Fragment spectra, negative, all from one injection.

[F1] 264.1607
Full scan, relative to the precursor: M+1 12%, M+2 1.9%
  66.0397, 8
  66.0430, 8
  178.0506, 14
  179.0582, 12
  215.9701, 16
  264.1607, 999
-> Tentative composition C15H22NO3-. RT 5.0 min. CE 28.

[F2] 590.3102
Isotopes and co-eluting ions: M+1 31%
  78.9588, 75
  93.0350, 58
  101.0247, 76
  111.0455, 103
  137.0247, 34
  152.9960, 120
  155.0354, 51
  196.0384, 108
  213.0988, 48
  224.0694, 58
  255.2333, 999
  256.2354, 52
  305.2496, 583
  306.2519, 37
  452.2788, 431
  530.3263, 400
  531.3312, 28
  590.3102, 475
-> Tentative composition C28H49NO10P-. RT 5.0 min. CE 28.
Assigned peaks: m/z 78.9588 O3P-; m/z 93.0350 C6H5O-; m/z 101.0247 C4H5O3-; m/z 111.0455 C6H7O2-; m/z 152.9960 C3H6O5P-; m/z 155.0354 C7H7O4-; m/z 196.0384 C5H11NO5P-; m/z 213.0988 C7H17O7-; m/z 224.0694 C7H15NO5P-; m/z 255.2333 C16H31O2-; m/z 305.2496 C20H33O2-; m/z 452.2788 C21H43NO7P- (C7H6O3 lost); m/z 590.3102 C28H49NO10P- (precursor)

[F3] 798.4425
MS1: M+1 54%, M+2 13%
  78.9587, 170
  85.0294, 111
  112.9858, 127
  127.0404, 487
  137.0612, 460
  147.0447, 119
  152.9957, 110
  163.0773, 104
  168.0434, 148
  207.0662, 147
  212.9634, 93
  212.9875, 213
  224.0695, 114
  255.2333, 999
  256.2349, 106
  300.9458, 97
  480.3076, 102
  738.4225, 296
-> Mass differences fit C2H4O2 to 738.4225. Low-mass fragments fit 137.0612 C8H9O2-, 127.0404 C6H7O3-, 85.0294 C4H5O2-. RT 5.0 min. CE 28.

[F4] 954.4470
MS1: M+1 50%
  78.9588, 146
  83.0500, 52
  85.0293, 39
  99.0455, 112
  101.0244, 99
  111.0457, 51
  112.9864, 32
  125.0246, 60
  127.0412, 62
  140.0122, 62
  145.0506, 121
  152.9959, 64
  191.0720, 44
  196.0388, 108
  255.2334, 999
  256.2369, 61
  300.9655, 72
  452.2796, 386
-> Low-mass fragments fit 125.0246 C6H5O3-, 111.0457 C6H7O2-, 101.0244 C4H5O3-, 99.0455 C5H7O2-, 83.0500 C5H7O-. RT 5.0 min. CE 28.

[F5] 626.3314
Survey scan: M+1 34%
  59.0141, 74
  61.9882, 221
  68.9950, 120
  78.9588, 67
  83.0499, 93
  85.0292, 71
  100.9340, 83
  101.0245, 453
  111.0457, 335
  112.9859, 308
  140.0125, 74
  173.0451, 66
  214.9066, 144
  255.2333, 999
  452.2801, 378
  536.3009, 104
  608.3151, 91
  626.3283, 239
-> Tentative composition C28H53NO12P-. RT 5.1 min. CE 28.
Assigned peaks: m/z 59.0141 C2H3O2-; m/z 78.9588 O3P-; m/z 83.0499 C5H7O-; m/z 85.0292 C4H5O2-; m/z 101.0245 C4H5O3-; m/z 111.0457 C6H7O2-; m/z 140.0125 C2H7NO4P-; m/z 173.0451 C7H9O5-; m/z 255.2333 C16H31O2-; m/z 452.2801 C21H43NO7P- (C7H10O5 lost); m/z 536.3009 C25H47NO9P- (C3H6O3 lost); m/z 626.3283 C28H53NO12P- (precursor)

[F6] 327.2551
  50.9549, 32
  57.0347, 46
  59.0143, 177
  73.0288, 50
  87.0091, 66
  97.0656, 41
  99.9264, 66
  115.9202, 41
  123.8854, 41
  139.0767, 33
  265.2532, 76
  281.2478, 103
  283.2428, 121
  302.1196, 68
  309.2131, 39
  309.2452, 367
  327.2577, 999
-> Mass differences fit H2O to 309.2452. Low-mass fragments fit 87.0091 C3H3O3-, 59.0143 C2H3O2-, 57.0347 C3H5O-. The spectrum may be mixed. RT 5.1 min. CE 28.

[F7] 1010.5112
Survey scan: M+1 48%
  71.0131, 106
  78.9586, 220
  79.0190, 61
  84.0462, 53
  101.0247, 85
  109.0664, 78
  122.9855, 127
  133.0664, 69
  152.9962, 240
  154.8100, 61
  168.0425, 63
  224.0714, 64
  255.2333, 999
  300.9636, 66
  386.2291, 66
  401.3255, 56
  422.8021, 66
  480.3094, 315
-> Low-mass fragments fit 109.0664 C7H9O-, 101.0247 C4H5O3-, 84.0462 C4H6NO-, 79.0190 C5H3O-. RT 5.1 min. CE 28.

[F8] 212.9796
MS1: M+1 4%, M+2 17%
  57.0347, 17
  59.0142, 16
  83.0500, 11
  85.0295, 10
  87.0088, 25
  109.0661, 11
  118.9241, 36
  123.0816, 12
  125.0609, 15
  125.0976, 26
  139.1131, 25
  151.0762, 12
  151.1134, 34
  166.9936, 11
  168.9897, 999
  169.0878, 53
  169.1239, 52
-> [M-H]- of C4HF7O2; probably PFBA, O=C(O)C(F)(F)C(F)(F)C(F)(F)F or a near isomer. Likely class: Alkyl halides. RT 5.1 min. CE 28.
Possible structures for C4HF7O2 [M-H]- (probability): PFBA, O=C(O)C(F)(F)C(F)(F)C(F)(F)F, p=49%; other, p=51%
Assigned peaks: m/z 168.9897 C3F7- (CO2 lost)

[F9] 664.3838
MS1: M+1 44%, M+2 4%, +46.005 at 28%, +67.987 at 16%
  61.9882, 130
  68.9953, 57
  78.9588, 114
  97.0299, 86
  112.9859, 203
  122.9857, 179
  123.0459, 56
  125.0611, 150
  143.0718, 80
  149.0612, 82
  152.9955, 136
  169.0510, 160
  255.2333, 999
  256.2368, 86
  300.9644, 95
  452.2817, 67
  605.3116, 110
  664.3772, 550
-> Mass differences fit C3H9N to 605.3116. Low-mass fragments fit 169.0510 C8H9O4-, 143.0718 C7H11O3-, 125.0611 C7H9O2-, 123.0459 C7H7O2-, 97.0299 C5H5O2-. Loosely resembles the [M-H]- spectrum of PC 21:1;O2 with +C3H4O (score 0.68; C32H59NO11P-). RT 5.1 min. CE 28.

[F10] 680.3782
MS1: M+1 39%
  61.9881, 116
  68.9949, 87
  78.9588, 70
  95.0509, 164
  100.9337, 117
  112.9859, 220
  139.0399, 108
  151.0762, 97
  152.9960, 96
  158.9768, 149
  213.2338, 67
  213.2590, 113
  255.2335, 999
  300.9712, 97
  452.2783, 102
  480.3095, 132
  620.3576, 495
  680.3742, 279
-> Mass differences fit C2H4O2 to 620.3576. Low-mass fragments fit 95.0509 C6H7O-. RT 5.2 min. CE 28.

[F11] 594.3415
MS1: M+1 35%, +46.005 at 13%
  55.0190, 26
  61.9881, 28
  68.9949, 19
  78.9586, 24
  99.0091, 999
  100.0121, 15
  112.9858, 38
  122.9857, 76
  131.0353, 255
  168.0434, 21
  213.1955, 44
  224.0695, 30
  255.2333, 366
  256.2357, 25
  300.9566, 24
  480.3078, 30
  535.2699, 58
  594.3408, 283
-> Likely the lipid PC 20:1;O2 (C28H54NO10P, [M-H]-). RT 5.2 min. CE 28.
Assigned peaks: m/z 99.0091 C4H3O3-; m/z 122.9857 C2H4O4P-; m/z 131.0353 C5H7O4-; m/z 255.2333 C16H31O2-; m/z 535.2699 C25H44O10P- (C3H9N lost); m/z 594.3408 C28H53NO10P- (precursor)

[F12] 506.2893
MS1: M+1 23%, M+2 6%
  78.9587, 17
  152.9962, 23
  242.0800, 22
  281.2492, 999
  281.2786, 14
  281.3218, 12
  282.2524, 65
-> Tentative composition C24H45NO8P-. Likely class: Glycerophospholipids. This scan alone may not settle the call. RT 5.2 min. CE 28.
Assigned peaks: m/z 281.2492 C18H33O2-

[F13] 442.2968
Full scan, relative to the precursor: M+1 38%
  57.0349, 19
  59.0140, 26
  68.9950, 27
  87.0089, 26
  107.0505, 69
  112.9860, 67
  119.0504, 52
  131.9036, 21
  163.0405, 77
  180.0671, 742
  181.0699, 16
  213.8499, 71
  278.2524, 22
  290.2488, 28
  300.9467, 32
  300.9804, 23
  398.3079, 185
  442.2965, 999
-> Tentatively the lipid FA 18:2 amide of tyrosine (C27H41NO4, [M-H]-). RT 5.2 min. CE 28.
Assigned peaks: m/z 107.0505 C7H7O-; m/z 119.0504 C8H7O-; m/z 163.0405 C9H7O3-; m/z 180.0671 C9H10NO3-; m/z 398.3079 C26H40NO2- (CO2 lost); m/z 442.2965 C27H40NO4- (precursor)

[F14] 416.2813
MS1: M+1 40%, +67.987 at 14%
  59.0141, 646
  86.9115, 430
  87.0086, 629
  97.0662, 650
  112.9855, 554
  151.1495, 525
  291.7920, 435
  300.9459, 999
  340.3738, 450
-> Tentative composition C25H38NO4-. Some main peaks are unassigned, so the spectrum may be mixed. RT 5.2 min. CE 28.

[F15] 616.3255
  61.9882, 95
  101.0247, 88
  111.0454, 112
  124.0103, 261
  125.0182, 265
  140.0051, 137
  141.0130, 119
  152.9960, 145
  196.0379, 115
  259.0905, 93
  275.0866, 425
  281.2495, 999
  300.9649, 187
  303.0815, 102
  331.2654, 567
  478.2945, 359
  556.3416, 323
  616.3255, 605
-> Tentatively the lipid PC 20:1;O2 (C28H54NO10P, [M+Na-2H]-). This ion alone may not settle the call. The spectrum may be mixed. RT 5.2 min. CE 28.
Assigned peaks: m/z 101.0247 C4H5O3-; m/z 111.0454 C6H7O2-; m/z 281.2495 C18H33O2-; m/z 331.2654 C22H35O2-; m/z 478.2945 C23H45NO7P- (C5H7NaO3 lost); m/z 616.3255 C28H52NNaO10P- (precursor)

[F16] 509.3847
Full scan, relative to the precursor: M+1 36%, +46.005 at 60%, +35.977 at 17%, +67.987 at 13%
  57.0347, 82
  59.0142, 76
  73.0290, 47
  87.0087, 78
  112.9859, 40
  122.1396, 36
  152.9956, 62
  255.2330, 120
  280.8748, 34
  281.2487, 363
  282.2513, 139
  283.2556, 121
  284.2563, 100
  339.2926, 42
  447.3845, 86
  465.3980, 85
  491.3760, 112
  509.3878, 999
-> Tentative composition C30H53O6-. This scan alone may not settle the call. RT 5.2 min. CE 28.
Assigned peaks: m/z 57.0347 C3H5O-; m/z 59.0142 C2H3O2-; m/z 73.0290 C3H5O2-; m/z 87.0087 C3H3O3-; m/z 255.2330 C16H31O2-; m/z 281.2487 C18H33O2-; m/z 447.3845 C29H51O3- (CH2O3 lost); m/z 491.3760 C30H51O5- (H2O lost); m/z 509.3878 C30H53O6- (precursor)

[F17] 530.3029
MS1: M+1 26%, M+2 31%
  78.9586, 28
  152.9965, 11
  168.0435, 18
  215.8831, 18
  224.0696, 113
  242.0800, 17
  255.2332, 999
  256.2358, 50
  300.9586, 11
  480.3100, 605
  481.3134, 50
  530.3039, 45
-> Likely the lipid LPC 16:0 (C24H50NO7P, [M+Cl]-). RT 5.2 min. CE 28.
Assigned peaks: m/z 255.2332 C16H31O2-; m/z 530.3039 C24H50ClNO7P- (precursor)

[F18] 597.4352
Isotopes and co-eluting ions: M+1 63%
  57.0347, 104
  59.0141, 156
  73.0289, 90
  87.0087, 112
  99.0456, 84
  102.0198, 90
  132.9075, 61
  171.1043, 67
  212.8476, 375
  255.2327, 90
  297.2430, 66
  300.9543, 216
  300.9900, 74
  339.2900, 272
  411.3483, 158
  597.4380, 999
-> Low-mass fragments fit 102.0198 C3H4NO3-, 99.0456 C5H7O2-, 87.0087 C3H3O3-, 59.0141 C2H3O2-, 57.0347 C3H5O-. RT 5.2 min. CE 28.

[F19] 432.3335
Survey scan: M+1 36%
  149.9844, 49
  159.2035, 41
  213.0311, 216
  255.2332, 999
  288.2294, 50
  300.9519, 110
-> Tentative composition C23H46NO6-. RT 5.3 min. CE 28.
Possible structures for C22H45NO4 [M+HCOO]- (probability): 2-[bis(2-hydroxyethyl)amino]ethyl hexadecanoate, CCCCCCCCCCCCCCCC(=O)OCCN(CCO)CCO, p=12%; other, p=88%
Assigned peaks: m/z 255.2332 C16H31O2- (C7H15NO4 lost)

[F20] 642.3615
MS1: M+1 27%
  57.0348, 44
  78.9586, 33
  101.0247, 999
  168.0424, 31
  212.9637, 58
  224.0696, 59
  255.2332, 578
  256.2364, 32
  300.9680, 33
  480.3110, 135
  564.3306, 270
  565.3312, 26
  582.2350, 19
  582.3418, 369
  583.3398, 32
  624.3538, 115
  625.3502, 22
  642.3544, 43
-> Tentatively the lipid PC 20:0;O2 (C28H56NO10P, [M+HCOO]-). RT 5.3 min. CE 28.
Assigned peaks: m/z 57.0348 C3H5O-; m/z 101.0247 C4H5O3-; m/z 224.0696 C7H15NO5P-; m/z 255.2332 C16H31O2-; m/z 480.3110 C23H47NO7P- (C6H10O5 lost); m/z 564.3306 C27H51NO9P- (C2H6O3 lost); m/z 582.3418 C27H53NO10P- (C2H4O2 lost); m/z 624.3538 C29H55NO11P- (H2O lost)

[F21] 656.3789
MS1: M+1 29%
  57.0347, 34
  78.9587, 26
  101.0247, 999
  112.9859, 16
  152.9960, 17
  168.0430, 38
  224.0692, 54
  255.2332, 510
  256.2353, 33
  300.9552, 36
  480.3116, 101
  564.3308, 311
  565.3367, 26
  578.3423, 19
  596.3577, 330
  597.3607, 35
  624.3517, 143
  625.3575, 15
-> Tentative composition C30H59NO12P-. RT 5.3 min. CE 28.
Assigned peaks: m/z 101.0247 C4H5O3-; m/z 224.0692 C7H15NO5P-; m/z 255.2332 C16H31O2-; m/z 480.3116 C23H47NO7P- (C7H12O5 lost); m/z 564.3308 C27H51NO9P- (C3H8O3 lost); m/z 596.3577 C28H55NO10P- (C2H4O2 lost); m/z 624.3517 C29H55NO11P- (CH4O lost)

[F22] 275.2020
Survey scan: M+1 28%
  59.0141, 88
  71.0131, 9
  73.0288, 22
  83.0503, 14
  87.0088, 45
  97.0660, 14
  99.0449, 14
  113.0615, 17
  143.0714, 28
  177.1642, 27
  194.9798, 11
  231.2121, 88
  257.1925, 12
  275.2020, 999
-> Tentatively the lipid FA 18:4 (C18H28O2, [M-H]-). RT 5.3 min. CE 28.
Assigned peaks: m/z 59.0141 C2H3O2-; m/z 71.0131 C3H3O2-; m/z 73.0288 C3H5O2-; m/z 83.0503 C5H7O- (C13H20O lost); m/z 97.0660 C6H9O- (C12H18O lost); m/z 99.0449 C5H7O2- (C13H20 lost); m/z 113.0615 C6H9O2- (C12H18 lost); m/z 231.2121 C17H27- (CO2 lost); m/z 257.1925 C18H25O- (H2O lost); m/z 275.2020 C18H27O2- (precursor)

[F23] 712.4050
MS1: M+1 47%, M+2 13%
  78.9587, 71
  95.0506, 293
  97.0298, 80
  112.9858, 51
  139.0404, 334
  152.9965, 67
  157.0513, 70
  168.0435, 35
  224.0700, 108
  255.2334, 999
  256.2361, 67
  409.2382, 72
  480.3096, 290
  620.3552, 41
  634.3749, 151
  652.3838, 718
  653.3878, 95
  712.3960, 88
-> Ion C33H63NO13P-, likely [M+HCOO]- of C32H62NO11P; structure open. RT 5.3 min. CE 28.
Assigned peaks: m/z 78.9587 O3P-; m/z 95.0506 C6H7O-; m/z 97.0298 C5H5O2-; m/z 139.0404 C7H7O3-; m/z 152.9965 C3H6O5P-; m/z 157.0513 C7H9O4-; m/z 224.0700 C7H15NO5P-; m/z 255.2334 C16H31O2-; m/z 409.2382 C19H38O7P-; m/z 480.3096 C23H47NO7P-; m/z 634.3749 C31H57NO10P- (C2H6O3 lost); m/z 652.3838 C31H59NO11P- (C2H4O2 lost)

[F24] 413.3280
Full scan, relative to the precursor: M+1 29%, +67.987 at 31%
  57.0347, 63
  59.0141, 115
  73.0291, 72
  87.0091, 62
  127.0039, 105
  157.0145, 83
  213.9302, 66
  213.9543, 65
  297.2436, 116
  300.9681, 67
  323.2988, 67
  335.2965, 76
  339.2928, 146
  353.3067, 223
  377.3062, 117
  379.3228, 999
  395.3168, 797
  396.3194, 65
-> The ion is C24H45O5-. RT 5.3 min. CE 28.
Assigned peaks: m/z 57.0347 C3H5O-; m/z 59.0141 C2H3O2-; m/z 73.0291 C3H5O2-; m/z 87.0091 C3H3O3-; m/z 127.0039 C5H3O4-; m/z 297.2436 C18H33O3- (C6H12O2 lost); m/z 335.2965 C22H39O2- (C2H6O3 lost); m/z 353.3067 C22H41O3- (C2H4O2 lost); m/z 377.3062 C24H41O3- (2 H2O lost); m/z 395.3168 C24H43O4- (H2O lost)

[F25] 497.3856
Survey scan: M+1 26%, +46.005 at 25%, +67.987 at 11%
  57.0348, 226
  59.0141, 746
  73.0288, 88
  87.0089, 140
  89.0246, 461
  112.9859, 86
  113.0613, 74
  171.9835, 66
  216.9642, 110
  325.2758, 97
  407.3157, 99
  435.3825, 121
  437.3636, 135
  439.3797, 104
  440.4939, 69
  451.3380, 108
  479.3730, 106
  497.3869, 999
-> Tentative composition C29H53O6-. RT 5.3 min. CE 28.
Assigned peaks: m/z 57.0348 C3H5O-; m/z 59.0141 C2H3O2-; m/z 73.0288 C3H5O2-; m/z 87.0089 C3H3O3-; m/z 89.0246 C3H5O3-; m/z 113.0613 C6H9O2-; m/z 325.2758 C20H37O3- (C9H16O3 lost); m/z 407.3157 C25H43O4- (C4H10O2 lost); m/z 437.3636 C27H49O4- (C2H4O2 lost); m/z 439.3797 C27H51O4- (C2H2O2 lost); m/z 479.3730 C29H51O5- (H2O lost); m/z 497.3869 C29H53O6- (precursor)

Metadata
Sample origin: Mus musculus
MS platform: Thermo Q Exactive HF hybrid Orbitrap
Medium: standard chow diet
Material: liver
Dataset: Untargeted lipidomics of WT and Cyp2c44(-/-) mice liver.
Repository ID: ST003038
